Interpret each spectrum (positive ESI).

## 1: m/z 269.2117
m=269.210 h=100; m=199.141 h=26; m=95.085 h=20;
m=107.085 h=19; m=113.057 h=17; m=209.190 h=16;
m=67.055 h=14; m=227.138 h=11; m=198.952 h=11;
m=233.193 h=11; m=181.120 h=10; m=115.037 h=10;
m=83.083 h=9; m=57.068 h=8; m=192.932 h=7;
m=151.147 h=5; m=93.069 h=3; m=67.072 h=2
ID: C16H29O3+; most likely C16H28O3 as [M+H]+. No structure assigned. It comes off at 16.2 min.

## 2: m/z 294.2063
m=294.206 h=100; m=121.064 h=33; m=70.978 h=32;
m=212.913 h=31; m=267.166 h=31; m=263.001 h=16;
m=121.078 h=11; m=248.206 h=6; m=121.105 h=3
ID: Best ion formula, uncertain: C17H28NO3+. A better scan would help confirm this. It comes off at 16.1 min.

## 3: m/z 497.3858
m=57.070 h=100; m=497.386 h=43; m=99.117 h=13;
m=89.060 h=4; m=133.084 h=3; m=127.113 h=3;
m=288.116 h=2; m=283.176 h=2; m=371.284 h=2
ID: [M+H-H2O]+ of C29H54O7; a weak lead is CCCCC(CC)C(=O)OCC(CO)(COC(=O)C(CC)CCCC)COC(=O)C(CC)CCCC or something close to it. Confidence 0.51. It comes off at 16.2 min.
Chance of each structure for C29H54O7 [M+H-H2O]+: CCCCC(CC)C(=O)OCC(CO)(COC(=O)C(CC)CCCC)COC(=O)C(CC)CCCC 0.30; CCCC(CCC)C(=O)OCC(CO)(COC(=O)C(CCC)CCC)COC(=O)C(CCC)CCC (in silico) 0.05; not listed 0.65
Assigned peaks: m/z 57.070 C4H9+; m/z 99.117 C7H15+; m/z 497.386 C29H53O6+ (precursor)

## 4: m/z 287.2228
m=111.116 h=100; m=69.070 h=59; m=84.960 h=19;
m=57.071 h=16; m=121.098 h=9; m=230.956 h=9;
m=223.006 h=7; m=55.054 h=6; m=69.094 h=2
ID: Likely 2,2,4-Trimethyl-1,3-pentadienol diisobutyrate, CC(C)C(=O)OCC(C)(C)C(OC(=O)C(C)C)C(C)C (C16H30O4, [M+H]+). Class: Carboxylic acids and derivatives. Confidence 0.89. It comes off at 16.4 min.
Chance of each structure for C16H30O4 [M+H]+: 2,2,4-Trimethyl-1,3-pentadienol diisobutyrate, CC(C)C(=O)OCC(C)(C)C(OC(=O)C(C)C)C(C)C 0.89; not listed 0.11
Assigned peaks: m/z 55.054 C4H7+; m/z 57.071 C4H9+; m/z 69.070 C5H9+; m/z 111.116 C8H15+ (loss of C8H16O4)

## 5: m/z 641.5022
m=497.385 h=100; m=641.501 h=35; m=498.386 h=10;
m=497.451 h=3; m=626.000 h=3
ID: Best ion formula, uncertain: C37H69O8+. Confidence 0.83. It comes off at 16.5 min.
Chance of each structure for C37H68O8 [M+H]+: 11,12,13-tri(octanoyloxy)tridecanoic acid, CCCCCCCC(=O)OCC(OC(=O)CCCCCCC)C(CCCCCCCCCC(=O)O)OC(=O)CCCCCCC 0.11; CCCCC(CC)C(=O)OCC(COC(=O)C(CC)CCCC)(COC(=O)C(CC)CCCC)COC(=O)C(CC)CCCC 0.07; CCCCC(C)(C)C(=O)OCC(COC(=O)C(C)(C)CCCC)(COC(=O)C(C)(C)CCCC)COC(=O)C(C)(C)CCCC 0.04; not listed 0.78
Assigned peaks: m/z 497.385 C29H53O6+ (loss of C8H16O2); m/z 641.501 C37H69O8+ (precursor)

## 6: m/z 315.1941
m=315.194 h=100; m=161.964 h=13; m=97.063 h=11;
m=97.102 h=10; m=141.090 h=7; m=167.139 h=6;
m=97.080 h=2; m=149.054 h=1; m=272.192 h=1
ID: Best ion formula, uncertain: C20H27O3+. A better scan would help confirm this. It comes off at 16.2 min.

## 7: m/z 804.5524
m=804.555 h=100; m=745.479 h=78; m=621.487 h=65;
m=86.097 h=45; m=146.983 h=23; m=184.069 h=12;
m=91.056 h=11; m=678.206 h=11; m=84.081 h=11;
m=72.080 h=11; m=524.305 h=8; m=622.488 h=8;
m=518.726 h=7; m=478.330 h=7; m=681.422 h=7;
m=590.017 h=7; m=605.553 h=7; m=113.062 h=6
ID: C44H80NNaO8P+; most likely C44H80NO8P as [M+Na]+. No structure assigned. Confidence 0.83. It comes off at 15.8 min.
Assigned peaks: m/z 72.080 C4H10N+; m/z 84.081 C5H10N+; m/z 86.097 C5H12N+; m/z 146.983 C2H5NaO4P+; m/z 745.479 C41H71NaO8P+ (loss of C3H9N); m/z 804.555 C44H80NNaO8P+ (precursor)

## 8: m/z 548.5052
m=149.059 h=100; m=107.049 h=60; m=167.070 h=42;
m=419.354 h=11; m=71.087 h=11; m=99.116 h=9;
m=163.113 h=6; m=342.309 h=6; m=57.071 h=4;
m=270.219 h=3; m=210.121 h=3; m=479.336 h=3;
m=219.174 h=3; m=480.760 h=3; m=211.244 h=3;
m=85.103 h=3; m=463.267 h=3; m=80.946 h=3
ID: [M+NH4]+ of C35H62O3; a weak lead is Irganox 1076, CCCCCCCCCCCCCCCCCCOC(=O)CCc1cc(C(C)(C)C)c(O)c(C(C)(C)C)c1 or something close to it. Confidence 0.64. It comes off at 16.3 min.
Chance of each structure for C35H62O3 [M+NH4]+: Irganox 1076, CCCCCCCCCCCCCCCCCCOC(=O)CCc1cc(C(C)(C)C)c(O)c(C(C)(C)C)c1 0.64; not listed 0.36
Assigned peaks: m/z 99.116 C7H15+; m/z 107.049 C7H7O+; m/z 149.059 C9H9O2+; m/z 163.113 C11H15O+; m/z 167.070 C9H11O3+; m/z 419.354 C27H47O3+ (loss of C8H19N)

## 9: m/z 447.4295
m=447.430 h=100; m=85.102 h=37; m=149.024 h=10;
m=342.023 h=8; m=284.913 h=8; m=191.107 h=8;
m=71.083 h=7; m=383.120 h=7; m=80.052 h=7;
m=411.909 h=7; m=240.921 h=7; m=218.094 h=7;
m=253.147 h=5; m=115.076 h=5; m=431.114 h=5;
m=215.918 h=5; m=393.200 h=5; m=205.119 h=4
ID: Best ion formula, uncertain: C27H56N2NaO+. Another ion of the same compound would help confirm this. It comes off at 16.6 min.

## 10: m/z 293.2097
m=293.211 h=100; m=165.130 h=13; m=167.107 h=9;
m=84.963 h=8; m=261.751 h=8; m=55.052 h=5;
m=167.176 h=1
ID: Composition C16H30NaO3+; not identified further. Another ion of the same compound would help confirm this. It comes off at 16.1 min.

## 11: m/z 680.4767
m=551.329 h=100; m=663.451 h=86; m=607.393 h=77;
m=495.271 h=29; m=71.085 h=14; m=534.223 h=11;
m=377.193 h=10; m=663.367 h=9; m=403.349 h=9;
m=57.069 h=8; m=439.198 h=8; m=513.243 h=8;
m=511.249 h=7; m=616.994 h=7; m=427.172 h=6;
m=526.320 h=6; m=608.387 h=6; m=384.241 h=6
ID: [M+NH4]+ of C42H63O4P; best candidate, uncertain: Tris(2,4-di-tert-butylphenyl)phosphate, CC(C)(C)c1ccc(OP(=O)(Oc2ccc(C(C)(C)C)cc2C(C)(C)C)Oc2ccc(C(C)(C)C)cc2C(C)(C)C)c(C(C)(C)C)c1. Class: Organic phosphoric acids and derivatives. Confidence 0.69. It comes off at 16.6 min.
Chance of each structure for C42H63O4P [M+NH4]+: Tris(2,4-di-tert-butylphenyl)phosphate, CC(C)(C)c1ccc(OP(=O)(Oc2ccc(C(C)(C)C)cc2C(C)(C)C)Oc2ccc(C(C)(C)C)cc2C(C)(C)C)c(C(C)(C)C)c1 0.69; tris(3,5-ditert-butylphenyl) phosphate, CC(C)(C)c1cc(OP(=O)(Oc2cc(C(C)(C)C)cc(C(C)(C)C)c2)Oc2cc(C(C)(C)C)cc(C(C)(C)C)c2)cc(C(C)(C)C)c1 0.04; not listed 0.27
Assigned peaks: m/z 57.069 C4H9+; m/z 71.085 C5H11+; m/z 551.329 C34H48O4P+ (loss of C8H19N); m/z 607.393 C38H56O4P+ (loss of C4H11N); m/z 608.387 C37H55NO4P+ (loss of C5H12); m/z 663.451 C42H64O4P+ (loss of NH3)

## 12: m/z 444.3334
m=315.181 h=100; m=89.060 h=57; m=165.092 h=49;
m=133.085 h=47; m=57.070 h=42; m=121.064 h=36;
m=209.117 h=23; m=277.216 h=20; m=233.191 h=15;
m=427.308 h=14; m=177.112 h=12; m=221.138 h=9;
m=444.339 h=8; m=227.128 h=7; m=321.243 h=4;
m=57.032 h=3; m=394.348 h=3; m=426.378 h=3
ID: Likely CC(C)(C)CC(C)(C)c1ccc(OCCOCCOCCOCCOCCO)cc1 (C24H42O6, [M+NH4]+). Confidence 0.76. It comes off at 16.5 min.
Chance of each structure for C24H42O6 [M+NH4]+: CC(C)(C)CC(C)(C)c1ccc(OCCOCCOCCOCCOCCO)cc1 0.76; not listed 0.24
Assigned peaks: m/z 57.070 C4H9+ (piece *C(C)(C)C); m/z 121.064 C8H9O+; m/z 165.092 C10H13O2+; m/z 209.117 C12H17O3+; m/z 227.128 C12H19O4+; m/z 233.191 C16H25O+ (piece *CCOc1ccc(C(C)(C)CC(C)(C)C)cc1); m/z 315.181 C16H27O6+ (piece *c1ccc(OCCOCCOCCOCCOCCO)cc1); m/z 427.308 C24H43O6+ (loss of NH3)

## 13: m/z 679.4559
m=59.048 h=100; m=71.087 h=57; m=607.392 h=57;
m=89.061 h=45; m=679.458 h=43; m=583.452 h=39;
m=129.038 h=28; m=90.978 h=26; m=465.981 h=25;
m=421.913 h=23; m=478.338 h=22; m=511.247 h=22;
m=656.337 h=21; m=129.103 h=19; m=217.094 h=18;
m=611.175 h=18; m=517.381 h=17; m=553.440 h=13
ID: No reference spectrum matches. No confident formula. It comes off at 16.3 min.

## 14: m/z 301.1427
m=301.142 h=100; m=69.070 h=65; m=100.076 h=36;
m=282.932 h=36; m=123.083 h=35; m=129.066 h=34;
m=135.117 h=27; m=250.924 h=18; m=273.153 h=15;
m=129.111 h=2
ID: Best ion formula, uncertain: C16H22NaO4+. A better scan would help confirm this. It comes off at 16.2 min.

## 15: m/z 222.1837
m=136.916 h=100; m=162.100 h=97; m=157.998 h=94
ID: Composition C12H25NNaO+; not identified further. Another ion of the same compound would help confirm this. Much of the strong signal is not assigned to this ion. It comes off at 15.9 min.

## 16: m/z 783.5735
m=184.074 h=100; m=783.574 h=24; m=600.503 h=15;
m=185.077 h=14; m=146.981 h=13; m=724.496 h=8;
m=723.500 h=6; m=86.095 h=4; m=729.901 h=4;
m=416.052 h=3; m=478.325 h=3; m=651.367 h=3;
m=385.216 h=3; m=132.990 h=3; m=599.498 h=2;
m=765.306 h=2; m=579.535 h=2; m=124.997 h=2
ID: Best ion formula, uncertain: C42H82NNaO8P+. What was isolated is the M+1 isotope of that ion. Confidence 0.87. It comes off at 16.2 min.

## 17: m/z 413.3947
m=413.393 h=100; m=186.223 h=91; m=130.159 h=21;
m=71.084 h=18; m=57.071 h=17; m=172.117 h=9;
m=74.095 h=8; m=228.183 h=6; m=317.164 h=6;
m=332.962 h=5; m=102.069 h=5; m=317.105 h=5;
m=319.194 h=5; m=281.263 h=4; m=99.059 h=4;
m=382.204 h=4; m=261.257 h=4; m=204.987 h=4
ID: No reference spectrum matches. No confident formula. It comes off at 16.7 min.

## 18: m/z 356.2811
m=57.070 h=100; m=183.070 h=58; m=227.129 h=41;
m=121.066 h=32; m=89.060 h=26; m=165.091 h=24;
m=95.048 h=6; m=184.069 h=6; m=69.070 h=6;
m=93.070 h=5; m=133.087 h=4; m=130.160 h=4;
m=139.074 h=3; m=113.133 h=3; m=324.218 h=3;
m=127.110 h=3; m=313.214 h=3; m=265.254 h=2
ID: [M+NH4]+ of C20H34O4; best candidate, uncertain: CC(C)(C)CC(C)(C)c1ccc(OCCOCCOCCO)cc1. Confidence 0.70. It comes off at 16.5 min.
Chance of each structure for C20H34O4 [M+NH4]+: CC(C)(C)CC(C)(C)c1ccc(OCCOCCOCCO)cc1 0.70; not listed 0.30
Assigned peaks: m/z 57.070 C4H9+; m/z 69.070 C5H9+; m/z 93.070 C7H9+; m/z 95.048 C6H7O+; m/z 121.066 C8H9O+; m/z 165.091 C10H13O2+ (loss of C10H25NO2); m/z 227.129 C12H19O4+ (loss of C8H19N)

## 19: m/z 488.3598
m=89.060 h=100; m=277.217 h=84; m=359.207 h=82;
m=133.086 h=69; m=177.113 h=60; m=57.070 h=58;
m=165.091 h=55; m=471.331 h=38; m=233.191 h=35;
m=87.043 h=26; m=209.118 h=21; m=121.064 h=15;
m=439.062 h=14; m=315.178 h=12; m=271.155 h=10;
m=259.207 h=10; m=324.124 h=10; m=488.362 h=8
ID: Likely CC(C)(C)CC(C)(C)c1ccc(OCCOCCOCCOCCOCCOCCO)cc1 (C26H46O7, [M+NH4]+). Class: Benzene and substituted derivatives. Confidence 0.77. It comes off at 16.6 min.
Chance of each structure for C26H46O7 [M+NH4]+: CC(C)(C)CC(C)(C)c1ccc(OCCOCCOCCOCCOCCOCCO)cc1 0.77; not listed 0.23
Assigned peaks: m/z 57.070 C4H9+ (piece *C(C)(C)C); m/z 87.043 C4H7O2+; m/z 121.064 C8H9O+; m/z 165.091 C10H13O2+; m/z 209.118 C12H17O3+; m/z 233.191 C16H25O+ (piece *CCOc1ccc(C(C)(C)CC(C)(C)C)cc1); m/z 259.207 C18H27O+; m/z 271.155 C14H23O5+; m/z 359.207 C18H31O7+ (piece *c1ccc(OCCOCCOCCOCCOCCOCCO)cc1); m/z 471.331 C26H47O7+ (loss of NH3); m/z 488.362 C26H50NO7+ (precursor)

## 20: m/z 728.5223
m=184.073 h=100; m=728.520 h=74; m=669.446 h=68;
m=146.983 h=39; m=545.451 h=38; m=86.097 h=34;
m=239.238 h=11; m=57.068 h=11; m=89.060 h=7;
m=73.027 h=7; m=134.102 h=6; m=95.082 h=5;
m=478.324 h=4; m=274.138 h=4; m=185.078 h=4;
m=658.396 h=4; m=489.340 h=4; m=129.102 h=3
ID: Best ion formula, uncertain: C38H76NNaO8P+. Class: Glycerophospholipids. Confidence 0.87. It comes off at 16.4 min.
Assigned peaks: m/z 73.027 C3H5O2+; m/z 86.097 C5H12N+; m/z 146.983 C2H5NaO4P+; m/z 239.238 C16H31O+; m/z 478.324 C22H50NNaO6P+; m/z 669.446 C35H67NaO8P+ (loss of C3H9N); m/z 728.520 C38H76NNaO8P+ (precursor)

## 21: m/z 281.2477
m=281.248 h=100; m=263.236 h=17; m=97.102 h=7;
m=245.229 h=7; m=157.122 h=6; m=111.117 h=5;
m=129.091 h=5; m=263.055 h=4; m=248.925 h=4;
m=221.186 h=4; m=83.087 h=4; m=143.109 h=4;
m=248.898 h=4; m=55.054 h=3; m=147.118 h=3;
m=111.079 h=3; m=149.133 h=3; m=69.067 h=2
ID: C18H33O2+; most likely C18H32O2 as [M+H]+. No structure assigned. Confidence 0.78. It comes off at 16.2 min.
Assigned peaks: m/z 55.054 C4H7+; m/z 97.102 C7H13+ (loss of C11H20O2); m/z 111.117 C8H15+ (loss of C10H18O2); m/z 129.091 C7H13O2+ (loss of C11H20); m/z 147.118 C11H15+ (loss of C7H18O2); m/z 149.133 C11H17+ (loss of C7H16O2); m/z 157.122 C9H17O2+ (loss of C9H16); m/z 245.229 C18H29+ (loss of 2 H2O); m/z 263.236 C18H31O+ (loss of H2O); m/z 281.248 C18H33O2+ (precursor)

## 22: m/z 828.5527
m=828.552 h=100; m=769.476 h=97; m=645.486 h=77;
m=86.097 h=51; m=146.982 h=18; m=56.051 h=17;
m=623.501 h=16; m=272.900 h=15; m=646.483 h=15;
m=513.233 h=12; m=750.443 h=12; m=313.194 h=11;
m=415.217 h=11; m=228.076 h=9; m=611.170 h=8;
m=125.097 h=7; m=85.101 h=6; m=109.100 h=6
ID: C46H80NNaO8P+; most likely C46H80NO8P as [M+Na]+. No structure assigned. Confidence 0.81. It comes off at 16.2 min.
Assigned peaks: m/z 56.051 C3H6N+; m/z 85.101 C6H13+; m/z 86.097 C5H12N+; m/z 109.100 C8H13+; m/z 125.097 C8H13O+; m/z 146.982 C2H5NaO4P+; m/z 228.076 C8H16NNaO3P+; m/z 769.476 C43H71NaO8P+ (loss of C3H9N); m/z 828.552 C46H80NNaO8P+ (precursor)

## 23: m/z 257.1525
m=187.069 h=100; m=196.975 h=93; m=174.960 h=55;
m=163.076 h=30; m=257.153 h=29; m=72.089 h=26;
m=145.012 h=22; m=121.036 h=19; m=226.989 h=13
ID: Best ion formula, uncertain: C15H22NaO2+. A better scan would help confirm this. Much of the strong signal is not assigned to this ion. It comes off at 16.2 min.

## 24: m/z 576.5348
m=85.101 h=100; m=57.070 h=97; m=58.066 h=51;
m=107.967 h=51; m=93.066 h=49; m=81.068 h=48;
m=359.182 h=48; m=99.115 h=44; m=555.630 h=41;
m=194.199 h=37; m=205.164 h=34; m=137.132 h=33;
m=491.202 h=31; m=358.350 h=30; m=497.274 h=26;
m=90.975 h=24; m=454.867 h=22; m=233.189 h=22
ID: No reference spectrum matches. Ranked ion formulas (unconfirmed): C37H70NO3+, score 0.22. It comes off at 16.5 min.

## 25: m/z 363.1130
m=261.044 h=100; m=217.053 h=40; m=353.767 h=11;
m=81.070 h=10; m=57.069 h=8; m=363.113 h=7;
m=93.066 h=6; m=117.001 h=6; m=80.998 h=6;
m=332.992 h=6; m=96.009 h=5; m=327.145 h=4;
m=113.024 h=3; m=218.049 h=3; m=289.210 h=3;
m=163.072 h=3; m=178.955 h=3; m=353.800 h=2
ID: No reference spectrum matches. Ranked ion formulas (unconfirmed): C16H19N4O4S+, score 0.24. Mass differences fit C6H10O4 to 217.053. It comes off at 15.8 min.

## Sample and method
Sample origin: Mus musculus
Mass spectrometer: 6545 Q-TOF LC/MS
Extract: chloroform-methanol-water (1:3:1)
Latitude and longitude as deposited: 40.00 N, 83.02 W
Material: bronchoalveolar lavage fluid
Health: ARDS
Treatment: ARDS, LPS
Data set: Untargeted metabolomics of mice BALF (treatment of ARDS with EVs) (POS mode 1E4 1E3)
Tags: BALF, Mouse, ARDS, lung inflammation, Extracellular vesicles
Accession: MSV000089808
